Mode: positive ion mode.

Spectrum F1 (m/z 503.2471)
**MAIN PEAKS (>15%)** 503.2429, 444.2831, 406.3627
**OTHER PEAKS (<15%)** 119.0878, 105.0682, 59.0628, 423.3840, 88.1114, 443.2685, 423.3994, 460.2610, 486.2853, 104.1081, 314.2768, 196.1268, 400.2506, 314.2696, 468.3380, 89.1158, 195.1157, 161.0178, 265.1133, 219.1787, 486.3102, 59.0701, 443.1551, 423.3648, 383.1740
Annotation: Fragments with one fitting formula: 104.1081 C5H14NO+, 88.1114 C5H14N+. No confident formula. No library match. RT 1.7 min.

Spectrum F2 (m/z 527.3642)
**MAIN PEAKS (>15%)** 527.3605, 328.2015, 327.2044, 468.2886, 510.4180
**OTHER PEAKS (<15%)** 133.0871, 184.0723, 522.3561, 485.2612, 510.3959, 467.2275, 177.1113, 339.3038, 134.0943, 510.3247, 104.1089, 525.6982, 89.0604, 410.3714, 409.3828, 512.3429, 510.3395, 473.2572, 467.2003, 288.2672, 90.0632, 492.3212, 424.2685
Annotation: Fragments with one fitting formula: 133.0871 C6H13O3+, 89.0604 C4H9O2+. Possible markers: 133.0871 (polyethylene glycol unit). No confident formula. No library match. RT 1.8 min.

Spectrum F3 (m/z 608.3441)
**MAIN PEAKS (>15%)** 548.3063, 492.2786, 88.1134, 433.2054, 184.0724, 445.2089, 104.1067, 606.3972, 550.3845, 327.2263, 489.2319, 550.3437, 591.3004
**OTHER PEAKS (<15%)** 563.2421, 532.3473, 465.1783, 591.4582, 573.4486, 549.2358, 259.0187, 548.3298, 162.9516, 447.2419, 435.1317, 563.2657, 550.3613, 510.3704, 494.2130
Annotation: Fragments with one fitting formula: 104.1067 C5H14NO+. Possible markers: 104.1067 (choline). No confident formula. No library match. RT 1.8 min.

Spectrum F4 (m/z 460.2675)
**MAIN PEAKS (>15%)** 460.2713 [C26H38NO6+ (precursor)], 415.2121 [C24H31O6+ (loss of C2H7N)], 119.0852 [C9H11+]
**OTHER PEAKS (<15%)** 135.0803 [C9H11O+], 443.2599, 281.1372 [C15H21O5+], 401.1973 [C23H29O6+ (loss of C3H9N)], 387.2009, 100.1120, 397.2015, 133.0652, 443.2034, 147.0668, 377.1576, 331.1234, 129.0509, 107.0831
Annotation: Tentative composition C26H38NO6+. RT 1.8 min.

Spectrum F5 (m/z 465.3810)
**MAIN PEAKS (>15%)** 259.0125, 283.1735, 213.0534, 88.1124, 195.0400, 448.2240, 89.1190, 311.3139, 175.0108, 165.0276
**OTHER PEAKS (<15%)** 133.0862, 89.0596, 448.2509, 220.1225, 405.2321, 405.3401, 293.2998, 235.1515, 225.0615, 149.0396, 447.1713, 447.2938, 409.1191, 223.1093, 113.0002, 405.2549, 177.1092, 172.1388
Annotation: Fragments with one fitting formula: 89.0596 C4H9O2+, 88.1124 C5H14N+. No confident formula. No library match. RT 2.0 min.

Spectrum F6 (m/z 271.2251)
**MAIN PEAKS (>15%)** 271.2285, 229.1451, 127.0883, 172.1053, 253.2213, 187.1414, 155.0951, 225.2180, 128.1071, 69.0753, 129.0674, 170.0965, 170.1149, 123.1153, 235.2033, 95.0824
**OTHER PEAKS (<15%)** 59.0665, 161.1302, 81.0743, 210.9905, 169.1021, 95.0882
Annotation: Precursor loses 2 H2O to 235.2033. No confident formula. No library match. RT 2.2 min.

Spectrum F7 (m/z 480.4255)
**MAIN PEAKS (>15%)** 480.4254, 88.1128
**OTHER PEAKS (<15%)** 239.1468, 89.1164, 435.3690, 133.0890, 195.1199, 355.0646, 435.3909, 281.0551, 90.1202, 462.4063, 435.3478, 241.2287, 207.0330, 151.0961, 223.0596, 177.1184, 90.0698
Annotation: Precursor loses C2H7N to 435.3690. Fragments with one fitting formula: 88.1128 C5H14N+. No confident formula. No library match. RT 2.5 min.

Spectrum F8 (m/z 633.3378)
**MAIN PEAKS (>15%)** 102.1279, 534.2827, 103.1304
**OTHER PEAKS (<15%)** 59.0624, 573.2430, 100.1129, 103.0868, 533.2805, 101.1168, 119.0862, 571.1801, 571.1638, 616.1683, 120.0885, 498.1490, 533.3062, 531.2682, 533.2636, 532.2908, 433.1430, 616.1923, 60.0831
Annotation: Fragments with one fitting formula: 119.0862 C9H11+, 103.0868 C4H11N2O+, 102.1279 C6H16N+, 100.1129 C6H14N+. No confident formula. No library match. RT 2.9 min.

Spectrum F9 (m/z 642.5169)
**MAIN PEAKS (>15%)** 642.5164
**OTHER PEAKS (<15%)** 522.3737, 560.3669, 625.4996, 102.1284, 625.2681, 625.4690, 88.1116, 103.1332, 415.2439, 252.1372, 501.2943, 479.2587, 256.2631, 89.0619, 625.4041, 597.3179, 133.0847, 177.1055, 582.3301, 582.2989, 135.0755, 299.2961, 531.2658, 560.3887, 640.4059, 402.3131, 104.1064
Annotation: The ion is C33H72NO10+. This scan alone may not settle the call. RT 2.9 min.

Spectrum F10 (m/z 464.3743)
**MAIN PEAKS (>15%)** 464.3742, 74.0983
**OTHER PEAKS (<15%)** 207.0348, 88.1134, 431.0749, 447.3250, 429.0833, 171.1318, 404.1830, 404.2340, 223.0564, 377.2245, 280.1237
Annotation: Tentative composition C28H50NO4+. This scan alone may not settle the call. RT 2.9 min.

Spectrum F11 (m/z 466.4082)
**MAIN PEAKS (>15%)** 466.4093 [C25H56NO6+ (precursor)], 449.3829 [C25H53O6+ (loss of NH3)], 239.1494 [C10H23O6+]
**OTHER PEAKS (<15%)** 133.0865, 406.2304, 89.0600, 431.3380, 177.1093, 447.9508, 413.3300, 267.1770, 195.1260
Annotation: Tentatively CCCCCCCCCCCCCCCOCCOCCOCCOCCOCCO or a related isomer (C25H52O6, [M+NH4]+). RT 3.0 min.
Ranked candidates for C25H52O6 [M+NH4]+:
  CCCCCCCCCCCCCCCOCCOCCOCCOCCOCCO: 0.58
  none of these: 0.42

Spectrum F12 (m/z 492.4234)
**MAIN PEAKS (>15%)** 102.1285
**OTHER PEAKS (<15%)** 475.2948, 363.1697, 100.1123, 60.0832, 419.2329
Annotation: Fragments with one fitting formula: 102.1285 C6H16N+. Candidate ion formulas, none certain: C27H58NO6+ (49% of fragment height). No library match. RT 3.5 min.

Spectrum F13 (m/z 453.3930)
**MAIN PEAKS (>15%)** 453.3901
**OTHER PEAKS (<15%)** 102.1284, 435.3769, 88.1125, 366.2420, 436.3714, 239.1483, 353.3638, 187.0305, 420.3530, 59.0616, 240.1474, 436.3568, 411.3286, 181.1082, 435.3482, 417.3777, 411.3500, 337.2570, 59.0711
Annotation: Fragments with one fitting formula: 102.1284 C6H16N+, 88.1125 C5H14N+. No confident formula. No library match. RT 5.5 min.

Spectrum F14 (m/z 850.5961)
**MAIN PEAKS (>15%)** 850.5836, 790.5344 [C45H77NO8P+ (loss of C3H8O)]
**OTHER PEAKS (<15%)** 832.5816 [C48H83NO8P+ (loss of H2O)], 184.0729 [C5H15NO4P+], 792.5488, 667.4664, 791.4636, 752.5259 [C42H75NO8P+ (loss of C6H10O)], 791.5151, 768.4943, 806.5032, 354.2010
Annotation: C48H85NO9P+; most likely C48H84NO9P as [M+H]+. No structure assigned. RT 5.6 min.

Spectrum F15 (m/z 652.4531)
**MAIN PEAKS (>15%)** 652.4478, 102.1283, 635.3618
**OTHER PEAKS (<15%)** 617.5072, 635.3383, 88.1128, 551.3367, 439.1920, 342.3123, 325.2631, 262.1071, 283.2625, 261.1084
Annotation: Fragments with one fitting formula: 102.1283 C6H16N+, 88.1128 C5H14N+. No confident formula. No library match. RT 5.7 min.

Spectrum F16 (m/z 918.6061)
**MAIN PEAKS (>15%)** 641.5507 [C42H73O4+], 901.5837 [C48H86O13P+ (loss of NH3)]
**OTHER PEAKS (<15%)** 918.6033 [C48H89NO13P+ (precursor)], 355.3218 [C22H43O3+]
Annotation: Tentatively the lipid PI 39:4 (C48H85O13P, [M+NH4]+). RT 6.1 min.

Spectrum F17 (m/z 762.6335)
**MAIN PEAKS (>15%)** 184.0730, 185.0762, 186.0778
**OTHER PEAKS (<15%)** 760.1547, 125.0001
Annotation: Tentatively the lipid SM 37:2;O2 (C42H83N2O6P, [M+NH4]+). What was isolated is the M+2 isotope of that ion. RT 6.7 min.

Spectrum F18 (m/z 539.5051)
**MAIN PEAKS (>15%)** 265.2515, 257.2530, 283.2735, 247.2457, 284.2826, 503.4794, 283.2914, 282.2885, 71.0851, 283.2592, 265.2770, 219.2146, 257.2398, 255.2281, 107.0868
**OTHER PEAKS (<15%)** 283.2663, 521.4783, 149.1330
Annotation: Fragments with one fitting formula: 149.1330 C11H17+, 71.0851 C5H11+. No confident formula. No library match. RT 7.1 min.

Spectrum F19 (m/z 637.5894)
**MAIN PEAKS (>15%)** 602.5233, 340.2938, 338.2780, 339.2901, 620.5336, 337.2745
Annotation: Tentative composition C39H77N2O4+. Some main peaks are unassigned, so the spectrum may be mixed. RT 7.7 min.

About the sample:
Sample origin: Rattus norvegicus
Method: RP LC-QTOF
Time: 126 week of age
Sex: Male
Material: plasma
Treatment: untrained control
Strain: high capacity runner (HCR)
Title: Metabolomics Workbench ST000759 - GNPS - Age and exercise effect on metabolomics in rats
